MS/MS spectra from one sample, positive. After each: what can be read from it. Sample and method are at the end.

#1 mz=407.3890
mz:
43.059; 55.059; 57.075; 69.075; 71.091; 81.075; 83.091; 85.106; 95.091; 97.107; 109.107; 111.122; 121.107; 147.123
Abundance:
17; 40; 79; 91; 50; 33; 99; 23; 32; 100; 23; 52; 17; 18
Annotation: Composition C27H51O2+; not identified further. A better scan would help confirm this. Some main peaks are unassigned, so the spectrum may be mixed.

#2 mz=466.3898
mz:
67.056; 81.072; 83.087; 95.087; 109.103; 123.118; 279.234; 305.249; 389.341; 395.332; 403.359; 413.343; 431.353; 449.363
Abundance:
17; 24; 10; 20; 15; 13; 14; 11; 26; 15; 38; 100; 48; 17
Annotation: Mass differences fit NH3 to 449.363, H2O + NH3 to 431.353. Best ion formula, uncertain: C28H52NO4+. Another ion of the same compound would help confirm this.

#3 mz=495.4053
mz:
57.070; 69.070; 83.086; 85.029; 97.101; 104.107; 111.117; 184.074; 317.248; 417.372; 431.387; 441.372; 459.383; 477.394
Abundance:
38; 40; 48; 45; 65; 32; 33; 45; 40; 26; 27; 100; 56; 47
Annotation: Mass differences fit H2O to 477.394, 2 H2O to 459.383, 3 H2O to 441.372, CH2O2 + H2O to 431.387. By mass alone: 97.101 C7H13+, 85.029 C4H5O2+, 83.086 C6H11+.

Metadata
Organism or sample type: Homo sapiens
Mass spectrometer: 6545 Q-TOF LC/MS
Dose: 30 uL injection
Title: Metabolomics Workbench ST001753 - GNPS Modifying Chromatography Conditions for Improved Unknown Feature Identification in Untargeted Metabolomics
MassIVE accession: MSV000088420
